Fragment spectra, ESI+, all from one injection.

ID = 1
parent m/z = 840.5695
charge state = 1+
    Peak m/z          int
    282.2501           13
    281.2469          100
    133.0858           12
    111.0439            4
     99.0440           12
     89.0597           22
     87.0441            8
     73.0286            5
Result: Fragments with one fitting formula: 133.0858 C6H13O3+, 99.0440 C5H7O2+, 89.0597 C4H9O2+, 87.0441 C4H7O2+, 73.0286 C3H5O2+. No confident formula. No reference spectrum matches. RT 5.1 min.

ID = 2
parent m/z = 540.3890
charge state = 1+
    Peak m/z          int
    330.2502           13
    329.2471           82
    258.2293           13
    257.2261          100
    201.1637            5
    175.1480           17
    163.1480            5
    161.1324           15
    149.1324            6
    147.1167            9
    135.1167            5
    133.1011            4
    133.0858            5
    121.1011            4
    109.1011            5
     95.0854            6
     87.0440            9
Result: Tentatively CC(C)C1=CC2=CCC3C(C)(C(=O)OCCOCCOCCOCCOCCO)CCCC3(C)C2CC1 (C30H50O7, [M+NH4]+). Likely class: Prenol lipids. (p = 0.69). RT 5.2 min.
Ranked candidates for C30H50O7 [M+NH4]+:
- CC(C)C1=CC2=CCC3C(C)(C(=O)OCCOCCOCCOCCOCCO)CCCC3(C)C2CC1 (0.69)
- none of these (0.31)
Fragment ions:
- 87.0440 = C4H7O2+
- 95.0854 = C7H11+
- 109.1011 = C8H13+
- 121.1011 = C9H13+
- 133.1011 = C10H13+
- 135.1167 = C10H15+
- 147.1167 = C11H15+
- 149.1324 = C11H17+
- 161.1324 = C12H17+
- 163.1480 = C12H19+
- 175.1480 = C13H19+
- 201.1637 = C15H21+
- 257.2261 = C19H29+

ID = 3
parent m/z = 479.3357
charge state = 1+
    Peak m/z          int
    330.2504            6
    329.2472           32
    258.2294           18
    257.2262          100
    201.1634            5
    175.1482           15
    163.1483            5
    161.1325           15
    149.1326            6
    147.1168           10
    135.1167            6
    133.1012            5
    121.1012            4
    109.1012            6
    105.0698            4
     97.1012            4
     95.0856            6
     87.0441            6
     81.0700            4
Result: Tentative composition C28H47O6+. This ion alone may not settle the call. (p = 0.77). RT 5.2 min.
Fragment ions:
- 81.0700 = C6H9+
- 87.0441 = C4H7O2+
- 95.0856 = C7H11+
- 97.1012 = C7H13+
- 105.0698 = C8H9+
- 109.1012 = C8H13+
- 121.1012 = C9H13+
- 133.1012 = C10H13+
- 135.1167 = C10H15+
- 147.1168 = C11H15+
- 149.1326 = C11H17+
- 161.1325 = C12H17+
- 163.1483 = C12H19+
- 175.1482 = C13H19+
- 201.1634 = C15H21+
- 257.2262 = C19H29+
- 329.2472 = C22H33O2+ (C6H14O4 lost)

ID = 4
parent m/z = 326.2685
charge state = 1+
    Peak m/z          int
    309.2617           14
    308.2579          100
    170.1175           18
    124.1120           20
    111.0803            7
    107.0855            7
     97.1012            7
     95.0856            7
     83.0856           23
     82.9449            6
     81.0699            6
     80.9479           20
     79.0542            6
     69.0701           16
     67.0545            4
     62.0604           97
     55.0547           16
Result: Tentatively the lipid NAE 17:2;O (C19H35NO3, [M+H]+). (p = 0.51). RT 5.2 min.
Fragment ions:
- 55.0547 = C4H7+
- 62.0604 = C2H8NO+
- 67.0545 = C5H7+
- 69.0701 = C5H9+
- 79.0542 = C6H7+
- 81.0699 = C6H9+
- 83.0856 = C6H11+
- 95.0856 = C7H11+
- 97.1012 = C7H13+
- 107.0855 = C8H11+
- 111.0803 = C7H11O+
- 124.1120 = C8H14N+
- 170.1175 = C9H16NO2+ (C10H20O lost)
- 308.2579 = C19H34NO2+ (H2O lost)

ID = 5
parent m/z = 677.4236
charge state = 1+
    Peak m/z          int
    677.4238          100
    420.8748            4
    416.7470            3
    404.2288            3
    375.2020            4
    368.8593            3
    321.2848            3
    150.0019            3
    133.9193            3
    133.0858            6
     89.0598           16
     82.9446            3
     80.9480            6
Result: Tentative composition C36H62NaO10+. This ion alone may not settle the call. RT 5.2 min.

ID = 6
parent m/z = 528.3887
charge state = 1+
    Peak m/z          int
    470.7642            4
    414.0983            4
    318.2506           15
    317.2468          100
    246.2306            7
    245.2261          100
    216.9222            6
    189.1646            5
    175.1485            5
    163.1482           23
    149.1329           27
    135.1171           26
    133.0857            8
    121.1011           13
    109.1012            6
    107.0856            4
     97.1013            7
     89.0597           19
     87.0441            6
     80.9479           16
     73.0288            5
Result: Fragments with one fitting formula: 163.1482 C12H19+, 149.1329 C11H17+, 135.1171 C10H15+, 133.0857 C6H13O3+, 121.1011 C9H13+, 109.1012 C8H13+, 97.1013 C7H13+, 89.0597 C4H9O2+, 87.0441 C4H7O2+, 73.0288 C3H5O2+. No confident formula. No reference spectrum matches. RT 5.2 min.

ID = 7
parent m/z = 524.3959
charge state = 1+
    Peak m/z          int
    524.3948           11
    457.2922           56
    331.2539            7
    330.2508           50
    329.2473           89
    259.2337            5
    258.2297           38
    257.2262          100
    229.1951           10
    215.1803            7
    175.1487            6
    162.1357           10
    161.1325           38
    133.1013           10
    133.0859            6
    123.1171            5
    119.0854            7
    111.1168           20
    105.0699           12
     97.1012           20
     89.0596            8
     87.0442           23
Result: Fragments with one fitting formula: 161.1325 C12H17+, 133.1013 C10H13+, 133.0859 C6H13O3+, 119.0854 C9H11+, 111.1168 C8H15+, 105.0699 C8H9+, 97.1012 C7H13+, 89.0596 C4H9O2+, 87.0442 C4H7O2+. No confident formula. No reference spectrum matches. RT 5.3 min.

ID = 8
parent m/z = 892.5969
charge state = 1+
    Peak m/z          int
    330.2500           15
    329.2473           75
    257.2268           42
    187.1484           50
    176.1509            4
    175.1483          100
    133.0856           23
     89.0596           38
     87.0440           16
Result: Fragments with one fitting formula: 133.0856 C6H13O3+, 89.0596 C4H9O2+, 87.0440 C4H7O2+. No confident formula. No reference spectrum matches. RT 5.3 min.

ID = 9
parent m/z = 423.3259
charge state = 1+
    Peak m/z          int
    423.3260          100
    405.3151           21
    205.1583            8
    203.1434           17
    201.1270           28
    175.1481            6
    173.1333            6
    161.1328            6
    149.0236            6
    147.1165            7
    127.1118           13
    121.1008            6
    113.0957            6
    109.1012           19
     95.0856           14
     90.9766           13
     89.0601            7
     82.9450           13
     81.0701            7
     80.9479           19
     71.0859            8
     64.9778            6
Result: Tentative composition C29H43O2+. (p = 0.83). RT 5.3 min.
Fragment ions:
- 71.0859 = C5H11+
- 81.0701 = C6H9+
- 95.0856 = C7H11+
- 109.1012 = C8H13+
- 113.0957 = C7H13O+
- 121.1008 = C9H13+
- 127.1118 = C8H15O+
- 147.1165 = C11H15+
- 161.1328 = C12H17+
- 173.1333 = C13H17+
- 175.1481 = C13H19+
- 201.1270 = C14H17O+
- 203.1434 = C14H19O+
- 205.1583 = C14H21O+
- 405.3151 = C29H41O+ (H2O lost)
- 423.3260 = precursor

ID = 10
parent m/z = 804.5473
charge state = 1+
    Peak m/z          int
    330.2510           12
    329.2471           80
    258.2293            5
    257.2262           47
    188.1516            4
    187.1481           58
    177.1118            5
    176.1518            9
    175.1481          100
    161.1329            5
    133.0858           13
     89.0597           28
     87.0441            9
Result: Fragments with one fitting formula: 133.0858 C6H13O3+, 89.0597 C4H9O2+, 87.0441 C4H7O2+. No confident formula. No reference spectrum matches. RT 5.3 min.

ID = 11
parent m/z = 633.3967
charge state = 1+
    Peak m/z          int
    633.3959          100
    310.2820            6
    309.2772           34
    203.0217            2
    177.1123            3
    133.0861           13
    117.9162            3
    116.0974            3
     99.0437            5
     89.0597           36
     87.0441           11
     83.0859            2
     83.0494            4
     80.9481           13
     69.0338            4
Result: Fragments with one fitting formula: 133.0861 C6H13O3+, 99.0437 C5H7O2+, 89.0597 C4H9O2+, 87.0441 C4H7O2+, 83.0859 C6H11+, 83.0494 C5H7O+, 69.0338 C4H5O+. No confident formula. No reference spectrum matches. RT 5.4 min.

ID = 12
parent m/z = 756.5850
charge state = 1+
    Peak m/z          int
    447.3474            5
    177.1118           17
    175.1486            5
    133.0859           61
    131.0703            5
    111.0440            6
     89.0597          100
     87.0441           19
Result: Fragments with one fitting formula: 133.0859 C6H13O3+, 131.0703 C6H11O3+, 111.0440 C6H7O2+, 89.0597 C4H9O2+, 87.0441 C4H7O2+. No confident formula. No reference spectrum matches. RT 5.4 min.

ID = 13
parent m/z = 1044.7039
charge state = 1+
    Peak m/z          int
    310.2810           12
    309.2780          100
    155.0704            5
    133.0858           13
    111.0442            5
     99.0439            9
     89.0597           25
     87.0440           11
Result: Tentative composition C52H102NO19+. (p = 0.56). RT 5.5 min.
Fragment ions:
- 87.0440 = C4H7O2+
- 89.0597 = C4H9O2+
- 99.0439 = C5H7O2+
- 111.0442 = C6H7O2+
- 133.0858 = C6H13O3+
- 155.0704 = C8H11O3+
- 309.2780 = C20H37O2+

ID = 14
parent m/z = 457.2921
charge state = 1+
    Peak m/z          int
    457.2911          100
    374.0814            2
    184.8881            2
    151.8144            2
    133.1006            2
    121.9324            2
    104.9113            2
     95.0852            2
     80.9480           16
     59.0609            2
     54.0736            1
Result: Tentative composition C26H42NaO5+. This ion alone may not settle the call. RT 5.5 min.

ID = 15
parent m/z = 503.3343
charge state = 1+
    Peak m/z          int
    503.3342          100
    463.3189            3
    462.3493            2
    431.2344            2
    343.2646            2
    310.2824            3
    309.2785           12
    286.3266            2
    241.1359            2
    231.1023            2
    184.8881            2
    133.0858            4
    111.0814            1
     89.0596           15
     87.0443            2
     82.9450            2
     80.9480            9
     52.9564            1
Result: Fragments with one fitting formula: 133.0858 C6H13O3+, 89.0596 C4H9O2+, 87.0443 C4H7O2+. No confident formula. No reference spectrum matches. RT 5.5 min.

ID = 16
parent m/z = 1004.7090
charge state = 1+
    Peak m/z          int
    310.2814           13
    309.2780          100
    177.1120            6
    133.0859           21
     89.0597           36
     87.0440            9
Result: Fragments with one fitting formula: 133.0859 C6H13O3+, 89.0597 C4H9O2+, 87.0440 C4H7O2+. No confident formula. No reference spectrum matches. RT 5.5 min.

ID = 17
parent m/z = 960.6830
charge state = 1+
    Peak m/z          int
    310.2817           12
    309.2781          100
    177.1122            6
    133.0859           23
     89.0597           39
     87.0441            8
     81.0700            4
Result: Fragments with one fitting formula: 133.0859 C6H13O3+, 89.0597 C4H9O2+, 87.0441 C4H7O2+. No confident formula. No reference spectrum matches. RT 5.5 min.

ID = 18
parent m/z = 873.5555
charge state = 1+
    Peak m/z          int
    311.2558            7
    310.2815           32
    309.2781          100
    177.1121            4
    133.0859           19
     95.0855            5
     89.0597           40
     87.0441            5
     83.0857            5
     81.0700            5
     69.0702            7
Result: Fragments with one fitting formula: 133.0859 C6H13O3+, 95.0855 C7H11+, 89.0597 C4H9O2+, 69.0702 C5H9+. No confident formula. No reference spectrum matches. RT 5.5 min.

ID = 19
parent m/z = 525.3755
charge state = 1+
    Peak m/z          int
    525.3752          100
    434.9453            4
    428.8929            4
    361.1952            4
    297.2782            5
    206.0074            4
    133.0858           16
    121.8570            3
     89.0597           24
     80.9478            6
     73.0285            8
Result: Fragments with one fitting formula: 133.0858 C6H13O3+, 89.0597 C4H9O2+, 73.0285 C3H5O2+. Formula candidates: C28H54NaO7+, score 0.11. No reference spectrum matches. RT 5.5 min.

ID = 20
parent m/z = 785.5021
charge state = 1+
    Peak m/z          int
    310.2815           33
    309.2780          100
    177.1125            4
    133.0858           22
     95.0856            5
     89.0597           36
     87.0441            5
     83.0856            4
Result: Likely formula C40H74O13 ([M+Na]+, ion C40H74NaO13+). This ion alone may not settle the call. (p = 0.76). RT 5.6 min.
Fragment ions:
- 83.0856 = C6H11+
- 87.0441 = C4H7O2+
- 89.0597 = C4H9O2+
- 95.0856 = C7H11+
- 133.0858 = C6H13O3+
- 177.1125 = C8H17O4+
- 309.2780 = C20H37O2+

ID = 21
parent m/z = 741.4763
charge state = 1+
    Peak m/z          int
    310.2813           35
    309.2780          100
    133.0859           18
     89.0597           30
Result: Likely formula C38H70O12 ([M+Na]+, ion C38H70NaO12+). This ion alone may not settle the call. (p = 0.72). RT 5.6 min.
Fragment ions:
- 89.0597 = C4H9O2+
- 133.0859 = C6H13O3+
- 309.2780 = C20H37O2+

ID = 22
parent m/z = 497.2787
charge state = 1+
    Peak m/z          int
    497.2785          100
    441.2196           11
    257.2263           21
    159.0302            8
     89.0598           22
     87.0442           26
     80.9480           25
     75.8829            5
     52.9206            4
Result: The ion is C28H43NaO4P+. This ion alone may not settle the call. RT 5.7 min.

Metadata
Source: Leptospira
Acquired on: Q Exactive
Preparation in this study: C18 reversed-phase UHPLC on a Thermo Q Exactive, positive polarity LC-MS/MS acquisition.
Sample metadata: medium: EMJH medium; method: C18 RP-UHPLC Q Exactive positive mode
